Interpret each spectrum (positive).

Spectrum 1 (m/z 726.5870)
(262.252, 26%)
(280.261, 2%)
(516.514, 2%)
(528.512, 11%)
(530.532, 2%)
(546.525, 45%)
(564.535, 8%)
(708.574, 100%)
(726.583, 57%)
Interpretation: Tentatively the lipid HexCer 36:2;O2 (C42H79NO8, [M+H]+). Estimated probability 0.64. Eluted at 381 s.
Annotated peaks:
m/z 726.583 C42H80NO8+ (precursor)
m/z 708.574 C42H78NO7+ (loss of H2O)
m/z 564.535 C36H70NO3+
m/z 546.525 C36H68NO2+
m/z 262.252 C18H32N+

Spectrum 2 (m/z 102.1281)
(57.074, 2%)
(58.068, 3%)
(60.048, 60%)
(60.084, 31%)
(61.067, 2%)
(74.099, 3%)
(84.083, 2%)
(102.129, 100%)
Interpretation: Best ion formula, uncertain: C6H16N+. Eluted at 511 s.

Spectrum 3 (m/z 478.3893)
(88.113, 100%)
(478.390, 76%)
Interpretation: Best ion formula, uncertain: C29H52NO4+. Estimated probability 0.86. Eluted at 516 s.
Annotated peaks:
m/z 478.390 C29H52NO4+ (precursor)
m/z 88.113 C5H14N+

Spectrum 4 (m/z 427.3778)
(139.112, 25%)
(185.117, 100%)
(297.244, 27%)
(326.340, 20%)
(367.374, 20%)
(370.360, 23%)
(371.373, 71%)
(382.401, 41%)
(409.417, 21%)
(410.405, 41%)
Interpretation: Unknown. Eluted at 345 s.

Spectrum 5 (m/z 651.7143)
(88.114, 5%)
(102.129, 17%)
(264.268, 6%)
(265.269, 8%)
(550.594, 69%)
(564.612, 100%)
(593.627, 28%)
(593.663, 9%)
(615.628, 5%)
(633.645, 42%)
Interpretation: Reads as inorganic or metal-containing ion. Estimated probability 0.80. Eluted at 545 s.

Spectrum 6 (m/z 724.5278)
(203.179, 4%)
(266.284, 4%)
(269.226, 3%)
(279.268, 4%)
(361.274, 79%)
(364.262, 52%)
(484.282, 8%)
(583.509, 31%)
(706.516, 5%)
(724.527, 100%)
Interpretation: Tentatively the lipid PE O-36:5 (C41H74NO7P, [M+H]+). Estimated probability 0.59. Eluted at 400 s.
Annotated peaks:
m/z 724.527 C41H75NO7P+ (precursor)
m/z 706.516 C41H73NO6P+ (loss of H2O)
m/z 583.509 C39H67O3+
m/z 484.282 C25H43NO6P+
m/z 361.274 C23H37O3+
m/z 279.268 C19H35O+
m/z 269.226 C20H29+
m/z 266.284 C18H36N+
m/z 203.179 C15H23+

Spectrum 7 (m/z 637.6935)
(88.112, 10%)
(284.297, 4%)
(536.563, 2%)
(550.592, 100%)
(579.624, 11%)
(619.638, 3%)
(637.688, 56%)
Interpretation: Reads as inorganic or metal-containing ion. Estimated probability 0.80. Eluted at 545 s.

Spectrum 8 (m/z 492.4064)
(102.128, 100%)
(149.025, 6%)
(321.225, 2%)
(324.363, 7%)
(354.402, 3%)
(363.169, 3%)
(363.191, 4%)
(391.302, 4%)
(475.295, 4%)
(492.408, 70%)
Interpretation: Best ion formula, uncertain: C30H54NO4+. Estimated probability 0.81. Eluted at 514 s.
Annotated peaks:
m/z 492.408 C30H54NO4+ (precursor)
m/z 324.363 C22H46N+

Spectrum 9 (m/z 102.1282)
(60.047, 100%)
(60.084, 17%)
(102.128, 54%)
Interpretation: Best ion formula, uncertain: C6H16N+. Eluted at 325 s.

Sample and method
Species: Mus musculus
Run details: material: dorsal root ganglia; time: 24 weeks of age; treatment: control diet; strain: C57BL/6
Data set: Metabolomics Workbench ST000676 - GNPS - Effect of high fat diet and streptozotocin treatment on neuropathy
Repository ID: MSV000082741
